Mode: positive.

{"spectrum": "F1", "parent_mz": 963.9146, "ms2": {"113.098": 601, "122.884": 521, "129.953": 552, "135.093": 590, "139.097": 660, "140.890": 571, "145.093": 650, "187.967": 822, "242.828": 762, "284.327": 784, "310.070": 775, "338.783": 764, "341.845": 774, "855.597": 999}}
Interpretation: Best ion formula, uncertain: C61H120NO6+. The selected precursor is its M+1 isotope peak. It comes off at 14.3 min. Energy setting: 35.

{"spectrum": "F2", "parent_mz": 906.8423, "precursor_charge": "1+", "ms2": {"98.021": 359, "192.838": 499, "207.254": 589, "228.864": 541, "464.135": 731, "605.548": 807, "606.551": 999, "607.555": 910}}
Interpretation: Best ion formula, uncertain: C57H110NO6+. The selected precursor is its M+2 isotope peak. It comes off at 14.5 min. Energy setting: 35.

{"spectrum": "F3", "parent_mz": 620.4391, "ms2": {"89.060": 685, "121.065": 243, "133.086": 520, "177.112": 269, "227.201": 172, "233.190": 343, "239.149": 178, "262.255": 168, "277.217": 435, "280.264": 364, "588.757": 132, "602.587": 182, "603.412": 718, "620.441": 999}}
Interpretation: Losses from the precursor: NH3 to 603.412. Fragments with one fitting formula: 121.065 C8H9O+, 89.060 C4H9O2+. It comes off at 14.4 min. Energy setting: 35.

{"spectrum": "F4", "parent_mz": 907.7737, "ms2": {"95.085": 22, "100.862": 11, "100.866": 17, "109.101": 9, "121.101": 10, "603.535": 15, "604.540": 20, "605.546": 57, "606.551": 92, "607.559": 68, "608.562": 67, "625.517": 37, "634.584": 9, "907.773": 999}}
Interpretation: Composition C57H104NaO6+; not identified further. Another ion of the same compound would help confirm this. It comes off at 14.4 min. Energy setting: 35.

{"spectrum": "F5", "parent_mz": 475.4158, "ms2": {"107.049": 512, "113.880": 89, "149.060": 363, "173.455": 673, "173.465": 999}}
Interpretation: Composition C31H55O3+; not identified further. A better scan would help confirm this. Some main peaks are unassigned, so the spectrum may be mixed. It comes off at 14.5 min. Energy setting: 35.

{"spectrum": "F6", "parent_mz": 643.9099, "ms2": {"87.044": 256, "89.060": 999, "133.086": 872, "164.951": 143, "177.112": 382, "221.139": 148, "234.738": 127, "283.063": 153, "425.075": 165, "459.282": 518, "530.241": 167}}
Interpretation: Fragments with one fitting formula: 89.060 C4H9O2+, 87.044 C4H7O2+. It comes off at 14.5 min. Energy setting: 35.

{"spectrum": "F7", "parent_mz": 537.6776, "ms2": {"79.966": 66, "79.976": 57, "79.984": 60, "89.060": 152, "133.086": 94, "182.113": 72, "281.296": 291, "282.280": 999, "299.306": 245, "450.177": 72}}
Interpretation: Fragments with one fitting formula: 89.060 C4H9O2+. It comes off at 14.6 min. Energy setting: 35.

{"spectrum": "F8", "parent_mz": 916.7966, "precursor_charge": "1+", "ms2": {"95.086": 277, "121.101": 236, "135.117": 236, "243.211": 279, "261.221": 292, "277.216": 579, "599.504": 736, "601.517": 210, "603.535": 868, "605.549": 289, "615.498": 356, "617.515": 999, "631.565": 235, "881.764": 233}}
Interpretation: Ion C57H106NO7+, likely [M+NH4]+ of C57H102O7; structure open. Class: Glycerolipids. It comes off at 14.5 min. Energy setting: 35.
Peak formulas, by exact mass: 95.086 = C7H11+; 121.101 = C9H13+; 135.117 = C10H15+; 243.211 = C18H27+; 261.221 = C18H29O+; 277.216 = C18H29O2+; 599.504 = C39H67O4+; 603.535 = C39H71O4+; 605.549 = C39H73O4+; 615.498 = C39H67O5+; 617.515 = C39H69O5+; 631.565 = C41H75O4+

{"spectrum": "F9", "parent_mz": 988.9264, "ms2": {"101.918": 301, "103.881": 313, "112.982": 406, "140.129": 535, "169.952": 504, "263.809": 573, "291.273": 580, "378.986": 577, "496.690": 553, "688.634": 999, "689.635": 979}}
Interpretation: Best ion formula, uncertain: C63H122NO6+. Some main peaks are unassigned, so the spectrum may be mixed. It comes off at 14.3 min. Energy setting: 35.

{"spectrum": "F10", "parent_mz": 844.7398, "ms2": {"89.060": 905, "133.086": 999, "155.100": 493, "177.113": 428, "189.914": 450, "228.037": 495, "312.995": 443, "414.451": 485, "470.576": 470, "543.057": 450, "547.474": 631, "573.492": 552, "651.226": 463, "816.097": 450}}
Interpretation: Composition C53H98NO6+; not identified further. Some main peaks are unassigned, so the spectrum may be mixed. The spectrum may be mixed. It comes off at 14.5 min. Energy setting: 35.

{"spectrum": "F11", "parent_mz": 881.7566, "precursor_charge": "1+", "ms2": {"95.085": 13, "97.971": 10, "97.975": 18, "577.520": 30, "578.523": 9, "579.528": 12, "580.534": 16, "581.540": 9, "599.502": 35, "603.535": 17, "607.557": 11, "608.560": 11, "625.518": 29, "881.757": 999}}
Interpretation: Ion C55H102NaO6+, likely [M+Na]+ of C55H102O6; structure open. Class: Glycerolipids. It comes off at 14.4 min. Energy setting: 35.
Peak formulas, by exact mass: 95.085 = C7H11+; 577.520 = C37H69O4+; 625.518 = C39H70NaO4+; 881.757 = C55H102NaO6+ precursor

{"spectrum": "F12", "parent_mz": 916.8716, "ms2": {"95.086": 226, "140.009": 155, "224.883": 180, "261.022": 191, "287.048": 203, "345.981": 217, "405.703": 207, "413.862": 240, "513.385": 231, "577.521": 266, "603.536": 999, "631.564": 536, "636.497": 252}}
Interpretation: Ion C59H114NO5+, likely [M+NH4]+ of C59H110O5; structure open. Class: Glycerolipids. It comes off at 14.4 min. Energy setting: 35.
Peak formulas, by exact mass: 95.086 = C7H11+; 140.009 = C6H4O4+•; 577.521 = C37H69O4+; 603.536 = C39H71O4+; 631.564 = C41H75O4+

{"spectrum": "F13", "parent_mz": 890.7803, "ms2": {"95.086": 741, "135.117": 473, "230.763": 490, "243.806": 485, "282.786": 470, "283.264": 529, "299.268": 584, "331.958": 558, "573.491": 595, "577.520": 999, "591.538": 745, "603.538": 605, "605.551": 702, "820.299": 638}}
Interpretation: Composition C55H104NO7+; not identified further. A better scan would help confirm this. It comes off at 14.5 min. Energy setting: 35.

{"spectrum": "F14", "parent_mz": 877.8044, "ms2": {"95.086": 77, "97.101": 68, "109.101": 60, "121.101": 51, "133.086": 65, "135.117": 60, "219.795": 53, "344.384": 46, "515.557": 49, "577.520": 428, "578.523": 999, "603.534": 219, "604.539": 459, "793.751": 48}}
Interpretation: Composition C55H106NO6+; not identified further. The selected precursor is its M+1 isotope peak. It comes off at 14.6 min. Energy setting: 35.

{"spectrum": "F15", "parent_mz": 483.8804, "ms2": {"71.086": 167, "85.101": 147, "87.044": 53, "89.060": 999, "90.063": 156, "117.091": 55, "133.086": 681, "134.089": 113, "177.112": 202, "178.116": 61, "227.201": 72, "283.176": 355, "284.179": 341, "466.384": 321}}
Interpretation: Fragments with one fitting formula: 117.091 C6H13O2+, 89.060 C4H9O2+, 87.044 C4H7O2+, 85.101 C6H13+, 71.086 C5H11+. The spectrum may be mixed. It comes off at 14.3 min. Energy setting: 35.

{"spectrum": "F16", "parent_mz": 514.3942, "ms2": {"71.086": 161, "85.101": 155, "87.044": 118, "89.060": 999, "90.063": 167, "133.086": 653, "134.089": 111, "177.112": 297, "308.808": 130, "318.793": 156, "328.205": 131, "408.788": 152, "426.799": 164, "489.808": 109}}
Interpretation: Tentatively CCCCCCCCCOCCOCCOCCOCCOCCOCCOCCOCCO or a related isomer (C25H52O9, [M+NH4]+). Class: Organooxygen compounds. A better scan would help confirm this. The spectrum may be mixed. It comes off at 14.4 min. Energy setting: 35.
Peak formulas, by exact mass: 71.086 = C5H11+; 85.101 = C6H13+; 87.044 = C4H7O2+; 89.060 = C4H9O2+; 177.112 = C8H17O4+
Chance of each structure for C25H52O9 [M+NH4]+: 0.38 CCCCCCCCCOCCOCCOCCOCCOCCOCCOCCOCCO; 0.62 other

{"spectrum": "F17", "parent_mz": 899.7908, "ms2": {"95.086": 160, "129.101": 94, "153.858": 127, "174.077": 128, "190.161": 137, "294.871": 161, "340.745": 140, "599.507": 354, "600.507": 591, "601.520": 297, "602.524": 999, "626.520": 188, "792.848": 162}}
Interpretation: Composition C57H104NO6+; not identified further. The selected precursor is its M+1 isotope peak. It comes off at 14.6 min. Energy setting: 35.

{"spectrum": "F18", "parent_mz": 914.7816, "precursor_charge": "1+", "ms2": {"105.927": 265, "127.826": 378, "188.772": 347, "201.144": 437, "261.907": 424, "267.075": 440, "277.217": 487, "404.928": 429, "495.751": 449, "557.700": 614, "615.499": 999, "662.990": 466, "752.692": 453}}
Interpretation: Best ion formula, uncertain: C57H104NO7+. A better scan would help confirm this. It comes off at 14.4 min. Energy setting: 35.

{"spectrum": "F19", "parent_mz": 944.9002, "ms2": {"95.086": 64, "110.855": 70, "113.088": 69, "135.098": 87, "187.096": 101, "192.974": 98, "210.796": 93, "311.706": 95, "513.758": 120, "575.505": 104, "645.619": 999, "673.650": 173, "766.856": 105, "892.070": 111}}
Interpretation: Best ion formula, uncertain: C61H118NO5+. It comes off at 14.5 min. Energy setting: 35.
Peak formulas, by exact mass: 95.086 = C7H11+; 187.096 = C9H15O4+; 575.505 = C37H67O4+; 645.619 = C43H81O3+; 673.650 = C45H85O3+

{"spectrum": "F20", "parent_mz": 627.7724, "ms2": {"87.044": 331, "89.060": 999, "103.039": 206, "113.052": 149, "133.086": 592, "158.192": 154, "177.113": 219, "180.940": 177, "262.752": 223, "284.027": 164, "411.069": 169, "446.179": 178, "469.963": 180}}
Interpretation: Fragments with one fitting formula: 103.039 C4H7O3+, 89.060 C4H9O2+, 87.044 C4H7O2+. The spectrum may be mixed. It comes off at 14.5 min. Energy setting: 35.

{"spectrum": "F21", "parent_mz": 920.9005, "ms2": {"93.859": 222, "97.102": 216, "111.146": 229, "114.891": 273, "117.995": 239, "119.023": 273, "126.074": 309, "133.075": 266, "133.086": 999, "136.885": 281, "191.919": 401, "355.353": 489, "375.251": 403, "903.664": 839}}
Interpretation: Fragments with one fitting formula: 97.102 C7H13+. It comes off at 14.6 min. Energy setting: 35.

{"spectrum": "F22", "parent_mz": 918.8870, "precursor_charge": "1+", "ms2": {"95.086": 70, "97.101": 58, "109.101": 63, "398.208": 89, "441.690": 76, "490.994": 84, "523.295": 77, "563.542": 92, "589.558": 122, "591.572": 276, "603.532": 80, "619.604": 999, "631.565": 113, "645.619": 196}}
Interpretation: Best ion formula, uncertain: C59H116NO5+. It comes off at 14.6 min. Energy setting: 35.
Peak formulas, by exact mass: 95.086 = C7H11+; 97.101 = C7H13+; 109.101 = C8H13+; 563.542 = C37H71O3+; 589.558 = C39H73O3+; 591.572 = C39H75O3+; 619.604 = C41H79O3+; 645.619 = C43H81O3+

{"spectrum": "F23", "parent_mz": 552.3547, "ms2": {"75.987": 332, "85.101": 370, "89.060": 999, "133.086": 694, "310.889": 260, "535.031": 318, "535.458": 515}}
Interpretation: Best ion formula, uncertain: C30H50NO8+. A better scan would help confirm this. It comes off at 14.4 min. Energy setting: 35.
Peak formulas, by exact mass: 85.101 = C6H13+

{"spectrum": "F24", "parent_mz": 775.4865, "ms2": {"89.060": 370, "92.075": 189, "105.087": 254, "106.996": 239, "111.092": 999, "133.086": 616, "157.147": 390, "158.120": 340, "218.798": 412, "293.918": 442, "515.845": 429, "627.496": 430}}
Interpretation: Fragments with one fitting formula: 111.092 C6H11N2+, 89.060 C4H9O2+. It comes off at 14.4 min. Energy setting: 35.

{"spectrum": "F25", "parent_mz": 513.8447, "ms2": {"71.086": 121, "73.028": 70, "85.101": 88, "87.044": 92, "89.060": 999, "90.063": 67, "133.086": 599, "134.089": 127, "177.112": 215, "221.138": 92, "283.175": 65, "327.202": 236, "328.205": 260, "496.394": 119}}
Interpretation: Fragments with one fitting formula: 89.060 C4H9O2+, 87.044 C4H7O2+, 85.101 C6H13+, 73.028 C3H5O2+, 71.086 C5H11+. It comes off at 14.4 min. Energy setting: 35.

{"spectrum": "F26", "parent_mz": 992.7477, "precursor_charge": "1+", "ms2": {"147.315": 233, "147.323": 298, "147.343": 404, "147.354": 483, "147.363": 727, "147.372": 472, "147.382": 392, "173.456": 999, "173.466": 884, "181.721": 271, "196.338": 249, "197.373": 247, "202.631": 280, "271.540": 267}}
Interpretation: Composition C50H106NO17+; not identified further. A better scan would help confirm this. Some main peaks are unassigned, so the spectrum may be mixed. It comes off at 14.5 min. Energy setting: 35.

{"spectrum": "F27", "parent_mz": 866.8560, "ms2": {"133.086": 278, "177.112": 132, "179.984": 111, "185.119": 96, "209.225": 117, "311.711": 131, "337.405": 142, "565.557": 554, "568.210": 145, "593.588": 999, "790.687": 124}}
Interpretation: Ion C55H112NO5+, likely [M+NH4]+ of C55H108O5; structure open. Class: Glycerolipids. A better scan would help confirm this. It comes off at 14.6 min. Energy setting: 35.
Peak formulas, by exact mass: 565.557 = C37H73O3+; 593.588 = C39H77O3+

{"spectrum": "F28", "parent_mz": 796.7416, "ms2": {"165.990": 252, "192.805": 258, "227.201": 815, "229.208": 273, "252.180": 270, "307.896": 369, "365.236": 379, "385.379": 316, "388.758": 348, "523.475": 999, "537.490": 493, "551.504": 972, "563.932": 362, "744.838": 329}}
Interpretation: Best ion formula, uncertain: C49H98NO6+. It comes off at 14.6 min. Energy setting: 35.

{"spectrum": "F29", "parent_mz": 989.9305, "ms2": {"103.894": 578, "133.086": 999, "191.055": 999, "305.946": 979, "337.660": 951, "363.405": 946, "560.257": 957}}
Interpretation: Best ion formula, uncertain: C63H122NO6+. The selected precursor is its M+1 isotope peak. The spectrum may be mixed. It comes off at 14.3 min. Energy setting: 35.

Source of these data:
Sample origin: Homo sapiens
Instrument: Obitrap ID-X Tribrid
Study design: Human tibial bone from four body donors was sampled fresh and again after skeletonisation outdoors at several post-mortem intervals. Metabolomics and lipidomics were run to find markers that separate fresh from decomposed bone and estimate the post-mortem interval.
Time: 2-10 days (fresh, pre-placement)
Method: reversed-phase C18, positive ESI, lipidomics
Decomposition stage: Fresh
Material: tibial bone
Clinical group: deceased body donor
Dataset: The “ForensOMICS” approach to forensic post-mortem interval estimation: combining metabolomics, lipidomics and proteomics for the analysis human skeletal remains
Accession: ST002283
